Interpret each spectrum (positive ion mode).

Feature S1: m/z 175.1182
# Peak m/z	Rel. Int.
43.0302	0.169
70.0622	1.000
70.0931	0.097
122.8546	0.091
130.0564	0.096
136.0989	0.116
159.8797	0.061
Tentative composition C6H15N4O2+. A better scan would help confirm this. Much of the strong signal is not assigned to this ion. It comes off at 12.7 min.

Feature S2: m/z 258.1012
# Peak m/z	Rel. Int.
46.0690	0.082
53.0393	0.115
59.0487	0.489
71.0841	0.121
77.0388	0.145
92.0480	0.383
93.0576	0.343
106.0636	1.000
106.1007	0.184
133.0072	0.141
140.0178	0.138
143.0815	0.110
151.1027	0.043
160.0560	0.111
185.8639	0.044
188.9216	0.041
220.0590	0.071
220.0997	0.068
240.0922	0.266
Small ions: 143.0815 C6H11N2O2+, 77.0388 C6H5+, 59.0487 C3H7O+. No confident formula. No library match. It comes off at 13.9 min.

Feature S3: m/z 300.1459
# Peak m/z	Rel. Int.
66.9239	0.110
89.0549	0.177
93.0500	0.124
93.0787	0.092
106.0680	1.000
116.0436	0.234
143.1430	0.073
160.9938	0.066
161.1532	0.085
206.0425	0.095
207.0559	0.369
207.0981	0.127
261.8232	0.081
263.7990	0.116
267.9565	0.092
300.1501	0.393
Small ions: 161.1532 C9H21O2+, 143.1430 C9H19O+. No confident formula. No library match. It comes off at 13.0 min.

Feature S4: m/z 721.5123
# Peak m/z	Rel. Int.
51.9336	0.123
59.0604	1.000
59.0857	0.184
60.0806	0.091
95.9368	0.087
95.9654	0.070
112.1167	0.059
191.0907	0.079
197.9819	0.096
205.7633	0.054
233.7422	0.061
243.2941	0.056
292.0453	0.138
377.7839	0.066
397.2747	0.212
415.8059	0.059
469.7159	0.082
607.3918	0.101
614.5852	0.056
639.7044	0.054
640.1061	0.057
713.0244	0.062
Small ions: 60.0806 C3H10N+, 59.0857 C4H11+, 59.0604 C2H7N2+. No confident formula. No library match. It comes off at 12.4 min.

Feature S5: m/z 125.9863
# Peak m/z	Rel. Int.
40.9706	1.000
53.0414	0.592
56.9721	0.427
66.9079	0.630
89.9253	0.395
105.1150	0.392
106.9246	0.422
Reads as inorganic or metal-containing ion. It comes off at 13.6 min.

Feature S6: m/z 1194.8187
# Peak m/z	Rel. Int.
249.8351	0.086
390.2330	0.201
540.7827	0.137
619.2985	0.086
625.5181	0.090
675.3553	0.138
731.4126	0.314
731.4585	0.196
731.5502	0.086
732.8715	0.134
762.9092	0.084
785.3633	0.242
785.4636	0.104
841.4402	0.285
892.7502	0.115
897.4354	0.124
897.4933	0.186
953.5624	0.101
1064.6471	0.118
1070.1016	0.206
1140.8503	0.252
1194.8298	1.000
Tentative composition C73H112NO12+. It comes off at 12.5 min.

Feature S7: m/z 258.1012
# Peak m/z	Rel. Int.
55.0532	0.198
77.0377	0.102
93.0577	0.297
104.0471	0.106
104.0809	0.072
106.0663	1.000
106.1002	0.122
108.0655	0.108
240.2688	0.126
Small ions: 108.0655 C3H10NO3+, 104.0809 C3H10N3O+, 77.0377 C6H5+. No confident formula. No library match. It comes off at 12.5 min.

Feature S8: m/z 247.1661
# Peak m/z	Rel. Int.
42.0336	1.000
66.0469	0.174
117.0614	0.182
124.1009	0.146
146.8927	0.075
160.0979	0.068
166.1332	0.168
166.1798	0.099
Small ions: 166.1332 C9H16N3+, 42.0336 C2H4N+. No confident formula. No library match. It comes off at 13.0 min.

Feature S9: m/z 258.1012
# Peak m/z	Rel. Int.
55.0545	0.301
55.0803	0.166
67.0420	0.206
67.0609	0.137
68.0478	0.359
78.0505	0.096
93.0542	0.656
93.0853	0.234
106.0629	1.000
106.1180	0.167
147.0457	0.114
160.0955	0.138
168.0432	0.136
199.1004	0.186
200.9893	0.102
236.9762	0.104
Small ions: 93.0542 C3H9O3+, 55.0545 C4H7+. No confident formula. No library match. It comes off at 13.1 min.

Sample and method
Organism or sample type: Rattus norvegicus
Sample metadata: treatment: control diet (Amioca starch, no resistant starch); method: lipidomics CSH MS/MS positive; material: plasma; group: pooled sample per diet group
Dataset: Metabolomics Workbench ST000343 - GNPS - Modification of metabolites by gut microbiota in response to diet
